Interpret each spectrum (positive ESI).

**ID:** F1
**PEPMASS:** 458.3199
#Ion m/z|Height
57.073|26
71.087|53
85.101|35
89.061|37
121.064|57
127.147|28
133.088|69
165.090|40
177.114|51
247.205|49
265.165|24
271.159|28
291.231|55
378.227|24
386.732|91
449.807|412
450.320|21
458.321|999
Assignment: Fragments with one fitting formula: 127.147 C9H19+, 89.061 C4H9O2+, 85.101 C6H13+. Retention time: 66 s.

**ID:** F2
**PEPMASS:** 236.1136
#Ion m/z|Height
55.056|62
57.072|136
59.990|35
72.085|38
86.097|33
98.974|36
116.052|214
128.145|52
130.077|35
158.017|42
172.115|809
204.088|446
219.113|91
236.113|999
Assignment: Losses from the precursor: CH4O to 204.088. Candidate ion formulas, none certain: C10H22NOS2+ 0.31. Retention time: 68 s.

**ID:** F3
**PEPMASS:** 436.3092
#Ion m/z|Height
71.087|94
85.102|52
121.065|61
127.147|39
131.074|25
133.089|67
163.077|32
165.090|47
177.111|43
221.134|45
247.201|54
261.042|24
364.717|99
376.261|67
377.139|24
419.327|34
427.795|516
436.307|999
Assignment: Fragments with one fitting formula: 127.147 C9H19+, 85.102 C6H13+. Retention time: 69 s.

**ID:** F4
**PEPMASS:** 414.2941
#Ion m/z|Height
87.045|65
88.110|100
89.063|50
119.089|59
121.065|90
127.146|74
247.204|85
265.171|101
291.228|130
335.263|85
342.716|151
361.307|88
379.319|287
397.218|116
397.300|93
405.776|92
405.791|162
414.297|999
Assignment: Fragments with one fitting formula: 87.045 C4H7O2+. Retention time: 77 s.

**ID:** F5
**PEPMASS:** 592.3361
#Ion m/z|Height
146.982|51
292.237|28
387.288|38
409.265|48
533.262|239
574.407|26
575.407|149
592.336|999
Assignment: Tentatively the lipid LPC 22:5 (C30H52NO7P, [M+Na]+). Confidence 0.67. Retention time: 80 s.
Peak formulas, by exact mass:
  m/z 592.336 precursor
  m/z 533.262 C27H43NaO7P+ (C3H9N lost)
  m/z 146.982 C2H5NaO4P+

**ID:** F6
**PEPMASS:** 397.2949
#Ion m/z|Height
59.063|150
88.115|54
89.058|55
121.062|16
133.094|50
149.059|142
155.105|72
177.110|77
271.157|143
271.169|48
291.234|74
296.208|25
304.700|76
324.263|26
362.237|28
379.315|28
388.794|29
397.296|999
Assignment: Ion formula C23H41O5+; adduct and structure open. Another ion of the same compound would help confirm this. Retention time: 92 s.

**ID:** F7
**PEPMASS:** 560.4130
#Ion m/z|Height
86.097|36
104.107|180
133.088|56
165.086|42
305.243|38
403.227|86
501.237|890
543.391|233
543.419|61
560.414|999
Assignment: Losses from the precursor: NH3 to 543.391. Fragments with one fitting formula: 104.107 C5H14NO+. Retention time: 105 s.

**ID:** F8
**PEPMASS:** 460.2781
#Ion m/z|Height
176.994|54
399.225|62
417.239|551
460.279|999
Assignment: Tentatively the lipid LPE O-16:1 (C21H44NO6P, [M+Na]+). Confidence 0.53. Retention time: 120 s.
Peak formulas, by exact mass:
  m/z 460.279 precursor
  m/z 417.239 C19H39NaO6P+ (C2H5N lost)
  m/z 399.225 C19H37NaO5P+ (C2H7NO lost)

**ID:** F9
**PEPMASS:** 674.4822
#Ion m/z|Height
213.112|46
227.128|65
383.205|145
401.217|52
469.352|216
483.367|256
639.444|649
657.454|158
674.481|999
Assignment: Ion formula probably C36H68NO10+. Retention time: 131 s.
Peak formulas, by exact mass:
  m/z 674.481 precursor
  m/z 657.454 C36H65O10+ (NH3 lost)
  m/z 639.444 C36H63O9+ (H2O + NH3 lost)
  m/z 483.367 C28H51O6+ (C8H17NO4 lost)
  m/z 469.352 C27H49O6+
  m/z 401.217 C20H33O8+
  m/z 227.128 C12H19O4+
  m/z 213.112 C11H17O4+

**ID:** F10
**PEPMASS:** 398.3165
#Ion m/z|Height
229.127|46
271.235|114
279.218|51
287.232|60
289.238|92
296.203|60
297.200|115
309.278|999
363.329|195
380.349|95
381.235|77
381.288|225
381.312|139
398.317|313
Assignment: Candidate ion formulas, none certain: C25H40N3O+ 0.65. The first would be C25H39N3O as [M+H]+. Under C25H40N3O+: peaks explained: 381.288 C25H37N2O+, 296.203 C20H26NO+. Retention time: 133 s.

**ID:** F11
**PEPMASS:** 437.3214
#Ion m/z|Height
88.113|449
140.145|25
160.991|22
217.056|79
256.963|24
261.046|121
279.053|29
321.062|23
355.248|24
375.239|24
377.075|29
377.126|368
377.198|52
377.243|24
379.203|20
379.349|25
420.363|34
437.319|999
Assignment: Fragments with one fitting formula: 140.145 C9H18N+, 88.113 C5H14N+. Retention time: 164 s.

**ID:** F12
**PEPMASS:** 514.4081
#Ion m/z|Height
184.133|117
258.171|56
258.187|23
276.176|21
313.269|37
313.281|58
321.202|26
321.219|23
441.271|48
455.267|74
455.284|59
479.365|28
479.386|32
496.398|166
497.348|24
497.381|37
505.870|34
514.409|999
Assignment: Ion formula probably C29H56NO6+. Retention time: 164 s.

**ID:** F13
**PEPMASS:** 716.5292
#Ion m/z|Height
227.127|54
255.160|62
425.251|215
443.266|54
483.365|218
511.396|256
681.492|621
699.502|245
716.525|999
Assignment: Losses from the precursor: NH3 to 699.502, H2O + NH3 to 681.492. Retention time: 175 s.

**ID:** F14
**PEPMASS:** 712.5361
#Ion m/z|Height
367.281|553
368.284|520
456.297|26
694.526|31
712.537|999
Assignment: No confident match or formula. Retention time: 190 s.

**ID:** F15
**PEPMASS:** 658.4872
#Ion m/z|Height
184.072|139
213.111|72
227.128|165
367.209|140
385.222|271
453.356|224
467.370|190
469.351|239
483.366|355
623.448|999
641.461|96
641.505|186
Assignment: Candidate ion formulas, none certain: C36H68NO9+ 0.61. The first would be C36H64O9 as [M+NH4]+. Under C36H68NO9+: fragments: 641.461 C36H65O9+, 623.448 C36H63O8+, 483.366 C28H51O6+, 469.351 C27H49O6+, 467.370 C28H51O5+, 453.356 C27H49O5+, 385.222 C20H33O7+, 227.128 C12H19O4+, 213.111 C11H17O4+. Retention time: 196 s.

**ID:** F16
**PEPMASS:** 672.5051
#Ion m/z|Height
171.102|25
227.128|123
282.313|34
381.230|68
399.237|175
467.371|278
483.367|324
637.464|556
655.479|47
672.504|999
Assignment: Ion formula probably C37H70NO9+. Retention time: 214 s.
Peak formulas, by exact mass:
  m/z 672.504 precursor
  m/z 655.479 C37H67O9+ (NH3 lost)
  m/z 637.464 C37H65O8+ (H2O + NH3 lost)
  m/z 483.367 C28H51O6+ (C9H19NO3 lost)
  m/z 467.371 C28H51O5+
  m/z 399.237 C21H35O7+
  m/z 227.128 C12H19O4+
  m/z 171.102 C9H15O3+

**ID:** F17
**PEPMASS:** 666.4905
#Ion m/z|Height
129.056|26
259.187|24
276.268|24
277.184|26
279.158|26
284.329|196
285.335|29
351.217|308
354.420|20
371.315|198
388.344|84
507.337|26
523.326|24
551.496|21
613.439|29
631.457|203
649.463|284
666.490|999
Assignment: Losses from the precursor: NH3 to 649.463, H2O + NH3 to 631.457. Candidate ion formulas, none certain: C38H68NO8+ 0.87. Under C38H68NO8+: peaks explained: 649.463 C38H65O8+, 631.457 C38H63O7+, 523.326 C29H47O8+, 388.344 C22H46NO4+, 371.315 C22H43O4+, 351.217 C20H31O5+, 284.329 C19H42N+, 279.158 C16H23O4+, 276.268 C19H34N+, 129.056 C6H9O3+. Retention time: 250 s.

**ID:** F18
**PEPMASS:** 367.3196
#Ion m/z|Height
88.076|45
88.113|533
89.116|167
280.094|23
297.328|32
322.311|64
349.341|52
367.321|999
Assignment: Fragments with one fitting formula: 88.113 C5H14N+, 88.076 C4H10NO+. Retention time: 262 s.

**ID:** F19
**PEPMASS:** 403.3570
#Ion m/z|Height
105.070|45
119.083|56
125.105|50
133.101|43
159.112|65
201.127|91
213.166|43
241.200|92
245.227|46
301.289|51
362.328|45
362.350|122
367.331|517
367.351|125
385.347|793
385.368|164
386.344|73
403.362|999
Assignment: Losses from the precursor: H2O to 385.347. Fragments with one fitting formula: 105.070 C8H9+. Retention time: 269 s.

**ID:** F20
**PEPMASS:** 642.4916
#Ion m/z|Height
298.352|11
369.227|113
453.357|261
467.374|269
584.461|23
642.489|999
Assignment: Candidate ion formulas, none certain: C36H68NO8+ 0.49. Retention time: 270 s.

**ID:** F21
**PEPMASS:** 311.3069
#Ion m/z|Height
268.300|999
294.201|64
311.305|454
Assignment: Ion C19H39N2O+, likely [M+H]+ of C19H38N2O; structure open. Confidence 0.86. Retention time: 274 s.
Peak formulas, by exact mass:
  m/z 311.305 precursor
  m/z 268.300 C18H38N+ (HNCO lost)
Structure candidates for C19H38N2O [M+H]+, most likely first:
  0.52 [(Z)-octadec-9-enyl]urea, CCCCCCCCC=CCCCCCCCCNC(N)=O
  0.48 not listed

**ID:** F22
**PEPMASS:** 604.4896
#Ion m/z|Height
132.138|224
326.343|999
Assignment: Fragments with one fitting formula: 132.138 C7H18NO+. Candidate ion formulas, none certain: C37H66NO5+ 0.45. Retention time: 277 s.

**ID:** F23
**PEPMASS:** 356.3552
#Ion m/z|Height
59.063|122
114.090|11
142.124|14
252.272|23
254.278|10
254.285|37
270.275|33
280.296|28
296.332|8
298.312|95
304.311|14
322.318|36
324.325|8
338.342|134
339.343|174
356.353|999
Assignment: Ion formula probably C22H46NO2+. Retention time: 279 s.

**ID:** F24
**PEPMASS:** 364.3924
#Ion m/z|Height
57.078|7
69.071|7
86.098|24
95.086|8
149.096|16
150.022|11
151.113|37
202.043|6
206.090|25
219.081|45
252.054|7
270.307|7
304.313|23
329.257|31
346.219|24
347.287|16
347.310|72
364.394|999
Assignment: Fragments with one fitting formula: 151.113 C10H15O+, 95.086 C7H11+, 69.071 C5H9+. Retention time: 286 s.

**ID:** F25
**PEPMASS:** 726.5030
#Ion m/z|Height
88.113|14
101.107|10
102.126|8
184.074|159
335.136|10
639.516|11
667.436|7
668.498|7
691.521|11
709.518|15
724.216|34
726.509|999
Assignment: Ion C40H73NO8P+, likely [M+H]+ of C40H72NO8P; structure open. Class: Glycerophospholipids. Confidence 0.81. Retention time: 293 s.
Peak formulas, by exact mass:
  m/z 726.509 precursor
  m/z 668.498 C38H71NO6P+ (C2H2O2 lost)
  m/z 667.436 C37H64O8P+ (C3H9N lost)
  m/z 102.126 C6H16N+
  m/z 88.113 C5H14N+

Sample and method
Species: Mus musculus
Strain: C57BL/6
Time: 16 weeks of age
Treatment: high-fat diet plus streptozotocin
Material: dorsal root ganglia
Dataset: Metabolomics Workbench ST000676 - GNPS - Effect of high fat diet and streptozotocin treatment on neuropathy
